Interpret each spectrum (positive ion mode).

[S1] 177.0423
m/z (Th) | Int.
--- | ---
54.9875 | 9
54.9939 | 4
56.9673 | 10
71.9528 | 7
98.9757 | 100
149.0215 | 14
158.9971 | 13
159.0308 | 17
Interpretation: Likely metal adduct ion. (p = 0.84). Retention 6 s.

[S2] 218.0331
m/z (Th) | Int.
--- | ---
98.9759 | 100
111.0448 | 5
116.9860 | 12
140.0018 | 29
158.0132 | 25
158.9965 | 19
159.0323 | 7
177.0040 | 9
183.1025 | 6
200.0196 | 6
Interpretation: Likely calcium adduct ion: CaC6H12NO5+. (p = 0.62). Retention 6 s.

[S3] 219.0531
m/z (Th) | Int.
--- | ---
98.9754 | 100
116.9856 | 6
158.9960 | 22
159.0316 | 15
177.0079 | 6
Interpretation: Likely metal adduct ion. (p = 0.60). Retention 6 s.

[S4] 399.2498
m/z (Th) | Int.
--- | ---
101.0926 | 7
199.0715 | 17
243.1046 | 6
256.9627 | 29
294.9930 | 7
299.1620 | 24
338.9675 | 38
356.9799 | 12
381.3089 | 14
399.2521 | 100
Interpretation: Ion formula probably C18H40O7P+. A better scan would help confirm this. Retention 7 s.

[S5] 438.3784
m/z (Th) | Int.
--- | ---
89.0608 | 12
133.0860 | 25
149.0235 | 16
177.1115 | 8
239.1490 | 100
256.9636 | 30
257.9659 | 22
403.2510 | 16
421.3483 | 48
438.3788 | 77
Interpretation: Ion formula probably C23H52NO6+. This spectrum alone may not be enough to confirm it. (p = 0.66). Retention 9 s.
Candidates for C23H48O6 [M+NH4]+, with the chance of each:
  17% 2-[2-[2-[2-(2-tridecoxyethoxy)ethoxy]ethoxy]ethoxy]ethanol, CCCCCCCCCCCCCOCCOCCOCCOCCOCCO
  83% something else

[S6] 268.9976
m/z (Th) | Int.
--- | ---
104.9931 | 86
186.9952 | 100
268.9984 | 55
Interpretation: Likely salt cluster ion: C6H9O6Na4+. A better scan would help confirm this. (p = 0.95). Retention 22 s.

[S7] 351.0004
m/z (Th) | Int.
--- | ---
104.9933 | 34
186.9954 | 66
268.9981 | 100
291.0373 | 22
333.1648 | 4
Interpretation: Likely salt cluster ion: C8H12O8Na5+. (p = 0.88). Retention 25 s.

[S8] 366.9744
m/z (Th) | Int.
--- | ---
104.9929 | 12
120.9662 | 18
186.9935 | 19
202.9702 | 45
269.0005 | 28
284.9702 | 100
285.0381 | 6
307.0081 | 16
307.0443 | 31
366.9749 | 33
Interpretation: Likely inorganic or metal-containing ion. (p = 0.80). Retention 26 s.

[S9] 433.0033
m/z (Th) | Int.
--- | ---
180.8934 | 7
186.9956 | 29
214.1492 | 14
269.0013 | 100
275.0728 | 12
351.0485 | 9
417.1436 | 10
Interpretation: Likely salt cluster ion: C10H15O10Na6+. (p = 0.83). Retention 26 s.

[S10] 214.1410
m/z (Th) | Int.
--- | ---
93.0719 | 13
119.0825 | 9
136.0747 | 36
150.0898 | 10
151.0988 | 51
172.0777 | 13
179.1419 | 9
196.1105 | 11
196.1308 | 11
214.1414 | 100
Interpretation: The ion is C9H21NNaO3+. This ion alone may not settle the call. Retention 27 s.

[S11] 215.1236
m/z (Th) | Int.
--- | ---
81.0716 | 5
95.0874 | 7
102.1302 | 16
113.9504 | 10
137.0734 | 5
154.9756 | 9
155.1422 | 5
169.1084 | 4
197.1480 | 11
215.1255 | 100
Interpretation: No confident match or formula. Retention 28 s.

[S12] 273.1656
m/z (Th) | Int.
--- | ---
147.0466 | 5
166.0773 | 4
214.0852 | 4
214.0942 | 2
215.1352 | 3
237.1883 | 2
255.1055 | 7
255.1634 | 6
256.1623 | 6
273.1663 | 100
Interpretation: Mass differences fit HCl to 237.1883, C3H9N to 214.0942. Retention 28 s.

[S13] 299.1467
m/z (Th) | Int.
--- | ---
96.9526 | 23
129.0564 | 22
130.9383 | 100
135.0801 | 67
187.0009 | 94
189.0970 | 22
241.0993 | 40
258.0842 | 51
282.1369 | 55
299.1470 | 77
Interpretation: Unassigned. Retention 28 s.

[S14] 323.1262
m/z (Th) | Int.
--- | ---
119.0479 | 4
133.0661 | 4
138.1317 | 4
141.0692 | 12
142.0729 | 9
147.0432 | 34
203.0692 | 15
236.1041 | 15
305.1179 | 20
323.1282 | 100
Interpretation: C20H19O4+; most likely C20H18O4 as [M+H]+. No structure assigned. A better scan would help confirm this. (p = 0.73). Retention 28 s.

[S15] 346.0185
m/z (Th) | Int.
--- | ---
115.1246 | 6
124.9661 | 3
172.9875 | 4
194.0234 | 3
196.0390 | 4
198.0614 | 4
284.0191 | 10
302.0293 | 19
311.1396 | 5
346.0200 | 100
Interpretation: Mass differences fit CO2 to 302.0293. Retention 29 s.

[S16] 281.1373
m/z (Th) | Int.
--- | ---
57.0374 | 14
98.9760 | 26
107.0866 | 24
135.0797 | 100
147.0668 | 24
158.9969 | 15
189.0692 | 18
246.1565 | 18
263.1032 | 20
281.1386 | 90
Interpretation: The ion is C15H21O5+. Retention 30 s.

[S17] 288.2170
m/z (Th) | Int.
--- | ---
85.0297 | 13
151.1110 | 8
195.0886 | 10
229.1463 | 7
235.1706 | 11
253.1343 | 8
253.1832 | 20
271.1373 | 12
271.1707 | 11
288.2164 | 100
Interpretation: Ion formula probably C15H30NO4+. Retention 30 s.

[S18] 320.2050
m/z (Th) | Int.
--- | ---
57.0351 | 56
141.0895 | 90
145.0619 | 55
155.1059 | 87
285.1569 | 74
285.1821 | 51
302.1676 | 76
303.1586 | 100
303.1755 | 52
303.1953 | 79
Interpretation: Ion formula probably C15H30NO6+. A better scan would help confirm this. Retention 31 s.

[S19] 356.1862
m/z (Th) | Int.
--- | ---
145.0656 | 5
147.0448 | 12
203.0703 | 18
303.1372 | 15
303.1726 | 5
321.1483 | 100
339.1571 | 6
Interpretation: Likely calcium adduct ion: CaC17H32O5+. (p = 0.74). Retention 31 s.

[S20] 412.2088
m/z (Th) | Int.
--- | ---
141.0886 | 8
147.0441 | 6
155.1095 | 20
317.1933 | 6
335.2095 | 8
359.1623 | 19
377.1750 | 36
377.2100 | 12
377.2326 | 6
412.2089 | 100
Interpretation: Ion formula probably C17H35NO8P+. A better scan would help confirm this. Retention 32 s.

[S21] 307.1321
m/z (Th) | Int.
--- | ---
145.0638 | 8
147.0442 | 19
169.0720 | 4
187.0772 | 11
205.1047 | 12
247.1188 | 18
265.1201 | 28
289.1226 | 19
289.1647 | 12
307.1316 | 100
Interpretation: The ion is C20H19O3+. Retention 32 s.

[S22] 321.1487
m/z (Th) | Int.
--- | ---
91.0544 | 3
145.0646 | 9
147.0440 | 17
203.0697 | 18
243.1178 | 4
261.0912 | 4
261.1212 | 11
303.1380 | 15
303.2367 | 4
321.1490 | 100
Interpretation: Ion formula probably C21H21O3+. (p = 0.52). Retention 33 s.

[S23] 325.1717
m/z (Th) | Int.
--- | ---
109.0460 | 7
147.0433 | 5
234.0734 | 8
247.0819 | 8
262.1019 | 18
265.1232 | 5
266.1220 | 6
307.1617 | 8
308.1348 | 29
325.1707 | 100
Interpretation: Ion formula probably C20H22FN2O+. A better scan would help confirm this. Retention 33 s.

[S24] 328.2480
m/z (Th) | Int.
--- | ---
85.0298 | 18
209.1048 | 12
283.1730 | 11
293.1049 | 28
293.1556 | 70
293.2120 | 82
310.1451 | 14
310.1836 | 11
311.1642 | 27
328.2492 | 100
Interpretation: Ion formula probably C18H34NO4+. Retention 33 s.

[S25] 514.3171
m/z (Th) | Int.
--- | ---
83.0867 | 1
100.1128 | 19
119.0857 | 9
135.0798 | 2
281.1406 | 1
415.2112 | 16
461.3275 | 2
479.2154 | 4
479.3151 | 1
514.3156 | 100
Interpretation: Low-mass fragments fit 119.0857 C9H11+, 100.1128 C6H14N+. Retention 34 s.

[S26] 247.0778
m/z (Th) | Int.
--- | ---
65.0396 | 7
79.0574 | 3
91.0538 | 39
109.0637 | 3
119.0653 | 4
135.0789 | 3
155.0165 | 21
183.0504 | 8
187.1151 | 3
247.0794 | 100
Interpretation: Likely 1-methyl-4-(4-methylphenyl)sulfonylbenzene, Cc1ccc(S(=O)(=O)c2ccc(C)cc2)cc1 (C14H14O2S, [M+H]+). Likely class: Benzene and substituted derivatives. (p = 0.76). Retention 35 s.
Candidates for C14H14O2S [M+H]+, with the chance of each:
  76% 1-methyl-4-(4-methylphenyl)sulfonylbenzene, Cc1ccc(S(=O)(=O)c2ccc(C)cc2)cc1
  24% something else

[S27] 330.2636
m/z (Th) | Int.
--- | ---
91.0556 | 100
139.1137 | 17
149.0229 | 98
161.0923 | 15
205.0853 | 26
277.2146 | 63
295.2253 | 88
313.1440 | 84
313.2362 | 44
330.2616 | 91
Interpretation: The ion is C18H36NO4+. A better scan would help confirm this. Retention 35 s.

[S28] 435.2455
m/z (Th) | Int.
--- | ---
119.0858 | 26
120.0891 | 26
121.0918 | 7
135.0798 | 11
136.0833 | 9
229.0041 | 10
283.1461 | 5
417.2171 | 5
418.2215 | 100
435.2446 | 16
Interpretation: Mass differences fit NH3 to 418.2215. Low-mass fragments fit 119.0858 C9H11+. Retention 38 s.

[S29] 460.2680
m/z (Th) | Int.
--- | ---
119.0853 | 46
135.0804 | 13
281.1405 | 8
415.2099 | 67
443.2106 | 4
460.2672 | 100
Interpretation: Ion formula probably C26H38NO6+. (p = 0.59). Retention 38 s.

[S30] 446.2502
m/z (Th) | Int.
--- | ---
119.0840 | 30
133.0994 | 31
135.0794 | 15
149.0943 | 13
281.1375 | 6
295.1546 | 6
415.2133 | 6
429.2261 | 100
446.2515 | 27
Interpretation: Ion formula probably C25H36NO6+. A better scan would help confirm this. (p = 0.58). Retention 49 s.
Candidates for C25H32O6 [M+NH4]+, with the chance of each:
  7% Cc1ccc(C2OC(C(O)CO)C3OC(c4ccc(C)c(C)c4)OC(C)C3O2)cc1C
  5% Cc1ccc(C2OC3COC(c4ccc(C(C)C)cc4)OC3C(C(O)CO)O2)cc1C
  3% Cc1ccc(C2OCC3OC(c4ccc(C(C)C)cc4)OC(C(O)CO)C3O2)cc1C
  85% something else

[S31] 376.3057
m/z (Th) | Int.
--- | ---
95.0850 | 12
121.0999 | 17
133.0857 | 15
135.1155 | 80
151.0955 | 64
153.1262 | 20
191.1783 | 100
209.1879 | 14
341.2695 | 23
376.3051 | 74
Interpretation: Ion formula probably C20H42NO5+. (p = 0.75). Retention 50 s.

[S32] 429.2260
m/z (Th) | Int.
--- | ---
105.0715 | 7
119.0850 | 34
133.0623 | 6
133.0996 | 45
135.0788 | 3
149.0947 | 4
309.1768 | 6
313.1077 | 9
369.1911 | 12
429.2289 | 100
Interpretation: Low-mass fragments fit 119.0850 C9H11+. Retention 51 s.

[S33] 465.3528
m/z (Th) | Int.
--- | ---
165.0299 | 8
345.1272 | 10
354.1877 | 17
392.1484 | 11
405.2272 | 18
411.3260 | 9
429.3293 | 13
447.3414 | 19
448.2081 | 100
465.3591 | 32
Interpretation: Ion formula probably C28H49O5+. A better scan would help confirm this. Some main peaks are unassigned, so the spectrum may be mixed. Retention 52 s.

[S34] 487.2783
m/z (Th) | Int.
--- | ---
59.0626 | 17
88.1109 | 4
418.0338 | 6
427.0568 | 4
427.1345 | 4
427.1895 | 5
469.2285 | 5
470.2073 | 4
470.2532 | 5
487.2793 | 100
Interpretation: Mass differences fit NH3 to 470.2532. Low-mass fragments fit 88.1109 C5H14N+. Retention 52 s.

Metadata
Run type: pooled QC
Title: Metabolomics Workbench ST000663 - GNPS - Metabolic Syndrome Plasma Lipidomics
